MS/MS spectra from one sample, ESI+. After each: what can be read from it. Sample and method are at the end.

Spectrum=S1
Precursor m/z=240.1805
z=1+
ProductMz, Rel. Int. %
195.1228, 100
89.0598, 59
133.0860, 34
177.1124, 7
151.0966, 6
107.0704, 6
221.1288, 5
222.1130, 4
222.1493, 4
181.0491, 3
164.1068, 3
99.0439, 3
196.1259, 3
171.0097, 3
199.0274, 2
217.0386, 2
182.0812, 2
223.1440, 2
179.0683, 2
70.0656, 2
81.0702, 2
[M+NH4]+ of C10H22O5, probably 3,6,9,12-Tetraoxatetradecan-1-ol, CCOCCOCCOCCOCCO. Class: Organooxygen compounds. Eluted at 0.6 min.
Chance of each structure for C10H22O5 [M+NH4]+: 3,6,9,12-Tetraoxatetradecan-1-ol, CCOCCOCCOCCOCCO, p=71%; something else, p=29%
Annotated peaks: 195.1228 C8H19O5+ (C2H7N lost); 177.1124 C8H17O4+ (C2H9NO lost); 151.0966 C6H15O4+ from *OCCOCCOCCO; 107.0704 C4H11O3+ from *OCCOCCO; 89.0598 C4H9O2+ (C6H17NO3 lost)

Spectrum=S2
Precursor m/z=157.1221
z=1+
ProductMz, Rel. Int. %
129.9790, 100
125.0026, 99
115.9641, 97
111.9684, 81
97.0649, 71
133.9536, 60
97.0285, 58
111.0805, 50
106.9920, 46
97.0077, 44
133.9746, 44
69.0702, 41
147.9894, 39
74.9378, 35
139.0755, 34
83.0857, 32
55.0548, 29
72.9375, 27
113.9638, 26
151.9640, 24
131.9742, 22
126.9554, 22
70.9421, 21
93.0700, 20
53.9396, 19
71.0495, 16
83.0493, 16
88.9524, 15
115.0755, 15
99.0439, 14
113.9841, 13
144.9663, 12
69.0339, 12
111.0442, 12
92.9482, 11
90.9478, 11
Composition C9H17O2+; not identified further. A better scan would help confirm this. Much of the strong signal is not assigned to this ion. Eluted at 0.5 min.

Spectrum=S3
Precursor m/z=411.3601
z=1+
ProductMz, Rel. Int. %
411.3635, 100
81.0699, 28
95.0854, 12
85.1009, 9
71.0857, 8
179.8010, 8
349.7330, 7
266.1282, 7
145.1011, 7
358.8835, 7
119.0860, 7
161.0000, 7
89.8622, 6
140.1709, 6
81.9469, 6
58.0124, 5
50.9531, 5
Best ion formula, uncertain: C29H47O+. A better scan would help confirm this. Eluted at 0.5 min.
Annotated peaks: 411.3635 C29H47O+ (precursor); 145.1011 C11H13+; 119.0860 C9H11+; 95.0854 C7H11+; 85.1009 C6H13+; 81.0699 C6H9+; 71.0857 C5H11+

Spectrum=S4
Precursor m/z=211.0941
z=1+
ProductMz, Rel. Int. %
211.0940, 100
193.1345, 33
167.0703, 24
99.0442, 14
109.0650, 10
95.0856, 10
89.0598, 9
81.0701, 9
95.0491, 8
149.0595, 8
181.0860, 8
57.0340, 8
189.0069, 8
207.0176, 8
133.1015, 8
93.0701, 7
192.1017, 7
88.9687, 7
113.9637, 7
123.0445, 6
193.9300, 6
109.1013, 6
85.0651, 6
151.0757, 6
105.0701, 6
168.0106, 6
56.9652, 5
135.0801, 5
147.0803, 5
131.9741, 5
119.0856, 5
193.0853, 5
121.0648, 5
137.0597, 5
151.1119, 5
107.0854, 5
Best ion formula, uncertain: C9H16NaO4+. The call may need more than this one scan. Eluted at 0.6 min.

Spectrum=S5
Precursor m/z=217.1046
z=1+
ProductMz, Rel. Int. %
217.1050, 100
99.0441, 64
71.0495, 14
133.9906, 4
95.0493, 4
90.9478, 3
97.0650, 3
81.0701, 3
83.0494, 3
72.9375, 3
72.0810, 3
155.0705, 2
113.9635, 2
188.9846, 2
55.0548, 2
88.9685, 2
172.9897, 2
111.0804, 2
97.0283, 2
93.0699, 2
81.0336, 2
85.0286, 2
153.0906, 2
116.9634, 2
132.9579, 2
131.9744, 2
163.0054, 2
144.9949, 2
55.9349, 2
Likely formula C8H18O5 ([M+Na]+, ion C8H18NaO5+). Eluted at 0.5 min.
Annotated peaks: 217.1050 C8H18NaO5+ (precursor); 99.0441 C5H7O2+ (C3H11NaO3 lost); 97.0650 C6H9O+ (C2H9NaO4 lost); 95.0493 C6H7O+ (C2H11NaO4 lost); 83.0494 C5H7O+ (C3H11NaO4 lost); 81.0701 C6H9+ (C2H9NaO5 lost); 71.0495 C4H7O+ (C4H11NaO4 lost)

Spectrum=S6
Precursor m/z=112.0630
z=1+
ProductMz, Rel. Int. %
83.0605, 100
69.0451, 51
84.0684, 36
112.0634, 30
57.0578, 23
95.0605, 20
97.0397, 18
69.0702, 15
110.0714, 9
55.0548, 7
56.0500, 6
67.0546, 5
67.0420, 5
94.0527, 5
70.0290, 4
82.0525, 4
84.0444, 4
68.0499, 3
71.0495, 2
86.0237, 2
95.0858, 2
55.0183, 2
Precursor loses CO to 84.0684. Low-mass fragments fit 97.0397 C4H5N2O+, 95.0605 C5H7N2+, 83.0605 C4H7N2+, 69.0451 C3H5N2+, 67.0546 C5H7+, 56.0500 C3H6N+, 55.0548 C4H7+. Eluted at 0.5 min.

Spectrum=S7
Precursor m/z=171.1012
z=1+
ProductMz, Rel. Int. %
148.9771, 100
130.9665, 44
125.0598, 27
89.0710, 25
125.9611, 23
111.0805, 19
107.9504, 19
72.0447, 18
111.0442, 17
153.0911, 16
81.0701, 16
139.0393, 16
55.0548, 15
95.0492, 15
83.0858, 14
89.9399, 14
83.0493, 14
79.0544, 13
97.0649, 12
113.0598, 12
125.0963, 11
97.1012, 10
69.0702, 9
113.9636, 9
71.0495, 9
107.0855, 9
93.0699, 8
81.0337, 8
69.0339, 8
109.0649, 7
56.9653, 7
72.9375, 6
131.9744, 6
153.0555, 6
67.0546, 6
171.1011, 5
Likely formula C9H14O3 ([M+H]+, ion C9H15O3+). Much of the strong signal is not assigned to this ion. Eluted at 0.5 min.

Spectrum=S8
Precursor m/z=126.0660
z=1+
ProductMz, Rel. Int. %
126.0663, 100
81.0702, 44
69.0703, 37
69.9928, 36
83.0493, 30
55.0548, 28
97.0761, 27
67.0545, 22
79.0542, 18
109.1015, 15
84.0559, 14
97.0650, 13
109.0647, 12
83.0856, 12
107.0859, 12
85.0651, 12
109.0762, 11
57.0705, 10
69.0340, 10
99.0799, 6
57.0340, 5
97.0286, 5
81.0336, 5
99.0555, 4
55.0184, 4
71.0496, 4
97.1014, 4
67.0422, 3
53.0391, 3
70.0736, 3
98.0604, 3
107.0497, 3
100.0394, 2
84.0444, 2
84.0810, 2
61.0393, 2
Composition C5H8N3O+; not identified further. A better scan would help confirm this. Eluted at 0.5 min.

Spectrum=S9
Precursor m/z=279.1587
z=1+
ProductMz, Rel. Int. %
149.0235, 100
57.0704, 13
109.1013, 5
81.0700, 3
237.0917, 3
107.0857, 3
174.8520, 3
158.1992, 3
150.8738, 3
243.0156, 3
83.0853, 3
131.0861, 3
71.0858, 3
Likely formula C16H22O4 ([M+H]+, ion C16H23O4+). Class: Benzene and substituted derivatives. Eluted at 0.4 min.
Chance of each structure for C16H22O4 [M+H]+: Dibutyl phthalate, CCCCOC(=O)c1ccccc1C(=O)OCCCC, p=30%; Diisobutyl phthalate, CC(C)COC(=O)c1ccccc1C(=O)OCC(C)C, p=8%; something else, p=62%
Annotated peaks: 149.0235 C8H5O3+ (C8H18O lost); 109.1013 C8H13+ (C8H10O4 lost); 57.0704 C4H9+

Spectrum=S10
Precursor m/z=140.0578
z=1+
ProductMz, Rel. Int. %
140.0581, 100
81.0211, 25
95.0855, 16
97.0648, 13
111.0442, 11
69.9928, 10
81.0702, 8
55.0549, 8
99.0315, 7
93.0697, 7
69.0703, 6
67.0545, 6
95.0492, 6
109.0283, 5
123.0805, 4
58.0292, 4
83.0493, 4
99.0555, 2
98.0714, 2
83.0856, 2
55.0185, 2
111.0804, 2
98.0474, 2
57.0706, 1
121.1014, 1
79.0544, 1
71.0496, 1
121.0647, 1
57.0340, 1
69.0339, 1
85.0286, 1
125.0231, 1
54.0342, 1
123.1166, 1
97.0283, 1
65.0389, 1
Low-mass fragments fit 99.0555 C4H7N2O+, 71.0496 C4H7O+, 67.0545 C5H7+. Eluted at 0.4 min.

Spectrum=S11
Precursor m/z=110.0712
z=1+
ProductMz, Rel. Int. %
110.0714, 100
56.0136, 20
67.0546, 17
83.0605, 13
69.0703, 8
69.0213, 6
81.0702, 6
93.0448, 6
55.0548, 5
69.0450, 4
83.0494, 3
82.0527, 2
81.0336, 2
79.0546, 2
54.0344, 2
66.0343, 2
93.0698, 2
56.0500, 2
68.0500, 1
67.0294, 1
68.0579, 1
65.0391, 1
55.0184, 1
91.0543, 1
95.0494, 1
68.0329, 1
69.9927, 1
Likely formula C5H7N3 ([M+H]+, ion C5H8N3+). Eluted at 0.3 min.

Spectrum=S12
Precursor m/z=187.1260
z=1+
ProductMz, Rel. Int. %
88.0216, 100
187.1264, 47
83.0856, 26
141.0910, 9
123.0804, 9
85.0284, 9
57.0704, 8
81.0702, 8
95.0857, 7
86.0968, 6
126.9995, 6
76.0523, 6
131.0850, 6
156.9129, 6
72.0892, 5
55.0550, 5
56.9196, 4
[M+H]+ of C9H18N2S; best candidate, uncertain: 3-cyclohexyl-1,1-dimethylthiourea, CN(C)C(=S)NC1CCCCC1. Eluted at 0.4 min.
Chance of each structure for C9H18N2S [M+H]+: 3-cyclohexyl-1,1-dimethylthiourea, CN(C)C(=S)NC1CCCCC1, p=62%; something else, p=38%
Annotated peaks: 187.1264 C9H19N2S+ (precursor); 95.0857 C7H11+ (C2H8N2S lost); 88.0216 C3H6NS+ (C6H13N lost); 86.0968 C5H12N+ (C4H7NS lost); 83.0856 C6H11+ (C3H8N2S lost); 81.0702 C6H9+ (C3H10N2S lost); 57.0704 C4H9+ (C5H10N2S lost); 55.0550 C4H7+ (C5H12N2S lost)

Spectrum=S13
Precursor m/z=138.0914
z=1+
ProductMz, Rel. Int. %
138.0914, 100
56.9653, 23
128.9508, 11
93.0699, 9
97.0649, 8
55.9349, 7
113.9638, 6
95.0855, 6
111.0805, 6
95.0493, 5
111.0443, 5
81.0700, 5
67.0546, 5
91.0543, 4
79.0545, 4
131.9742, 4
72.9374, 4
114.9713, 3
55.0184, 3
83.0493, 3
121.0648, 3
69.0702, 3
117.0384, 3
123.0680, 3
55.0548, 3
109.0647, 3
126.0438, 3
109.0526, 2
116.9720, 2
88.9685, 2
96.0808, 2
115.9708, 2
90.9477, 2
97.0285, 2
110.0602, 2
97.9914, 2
Composition C8H12NO+; not identified further. Eluted at 0.6 min.
Annotated peaks: 138.0914 C8H12NO+ (precursor); 121.0648 C8H9O+ (NH3 lost); 111.0805 C7H11O+ (HCN lost); 110.0602 C6H8NO+ (C2H4 lost); 109.0647 C7H9O+ (CH3N lost); 109.0526 C6H7NO+•; 97.0649 C6H9O+ (C2H3N lost); 96.0808 C6H10N+ (C2H2O lost); 95.0855 C7H11+ (HNCO lost); 95.0493 C6H7O+ (C2H5N lost); 93.0699 C7H9+ (CH3NO lost); 91.0543 C7H7+ (CH5NO lost); 83.0493 C5H7O+ (C3H5N lost); 81.0700 C6H9+ (C2H3NO lost); 79.0545 C6H7+ (C2H5NO lost); 69.0702 C5H9+ (C3H3NO lost); 67.0546 C5H7+ (C3H5NO lost); 55.0548 C4H7+ (C4H5NO lost); 55.0184 C3H3O+ (C5H9N lost)

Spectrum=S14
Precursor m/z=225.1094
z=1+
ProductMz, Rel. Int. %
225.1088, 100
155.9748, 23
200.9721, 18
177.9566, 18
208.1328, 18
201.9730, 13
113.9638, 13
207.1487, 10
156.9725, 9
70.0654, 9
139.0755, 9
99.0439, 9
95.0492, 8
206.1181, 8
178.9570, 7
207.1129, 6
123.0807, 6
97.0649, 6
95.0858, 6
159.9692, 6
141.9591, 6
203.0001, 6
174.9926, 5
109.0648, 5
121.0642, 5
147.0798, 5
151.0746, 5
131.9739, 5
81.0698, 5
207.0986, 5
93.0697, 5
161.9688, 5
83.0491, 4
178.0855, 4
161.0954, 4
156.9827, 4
Precursor loses H2O to 207.0986. Low-mass fragments fit 95.0858 C7H11+, 81.0698 C6H9+. Eluted at 0.6 min.

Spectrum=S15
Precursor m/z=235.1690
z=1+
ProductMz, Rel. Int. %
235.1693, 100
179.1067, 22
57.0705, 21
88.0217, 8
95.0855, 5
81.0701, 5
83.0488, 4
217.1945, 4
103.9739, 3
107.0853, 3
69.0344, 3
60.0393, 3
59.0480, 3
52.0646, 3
Likely 3,5-Ditert-butyl-4-hydroxybenzaldehyde, CC(C)(C)c1cc(C=O)cc(C(C)(C)C)c1O or a close isomer (C15H22O2, [M+H]+). Eluted at 0.5 min.
Chance of each structure for C15H22O2 [M+H]+: 3,5-Ditert-butyl-4-hydroxybenzaldehyde, CC(C)(C)c1cc(C=O)cc(C(C)(C)C)c1O, p=48%; 3,5-Di-tert-butylsalicylaldehyde, CC(C)(C)c1cc(C=O)c(O)c(C(C)(C)C)c1, p=9%; something else, p=43%
Annotated peaks: 235.1693 C15H23O2+ (precursor); 179.1067 C11H15O2+ (C4H8 lost); 107.0853 C8H11+ (C7H12O2 lost); 95.0855 C7H11+ (C8H12O2 lost); 83.0488 C5H7O+ (C10H16O lost); 81.0701 C6H9+ (C9H14O2 lost); 69.0344 C4H5O+ (C11H18O lost); 57.0705 C4H9+ (C11H14O2 lost)

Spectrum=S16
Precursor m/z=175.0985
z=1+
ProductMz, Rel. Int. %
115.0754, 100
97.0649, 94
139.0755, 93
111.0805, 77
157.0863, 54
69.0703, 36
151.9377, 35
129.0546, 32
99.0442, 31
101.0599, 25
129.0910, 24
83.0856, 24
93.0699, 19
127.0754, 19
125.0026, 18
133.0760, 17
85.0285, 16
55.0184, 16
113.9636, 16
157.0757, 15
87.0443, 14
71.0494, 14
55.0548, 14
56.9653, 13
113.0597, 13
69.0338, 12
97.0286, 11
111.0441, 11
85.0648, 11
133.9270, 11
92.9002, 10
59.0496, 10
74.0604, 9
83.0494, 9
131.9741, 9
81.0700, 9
Low-mass fragments fit 157.0863 C8H13O3+, 133.0760 C8H9N2+, 87.0443 C4H7O2+, 85.0285 C4H5O2+, 83.0856 C6H11+, 81.0700 C6H9+, 71.0494 C4H7O+, 69.0703 C5H9+, 69.0338 C4H5O+, 59.0496 C3H7O+, 55.0548 C4H7+, 55.0184 C3H3O+. Eluted at 0.5 min.

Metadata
Organism: Homo sapiens
Instrument: Q Exactive
Study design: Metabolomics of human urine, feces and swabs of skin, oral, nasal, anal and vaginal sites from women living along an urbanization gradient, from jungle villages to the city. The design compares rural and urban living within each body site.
This injection: clinical group: healthy; extract: ethanol-water (9:1); material: oral cavity; method: C18 positive ESI, Q Exactive
Project: Amerindians UrbanizationGradient
Repository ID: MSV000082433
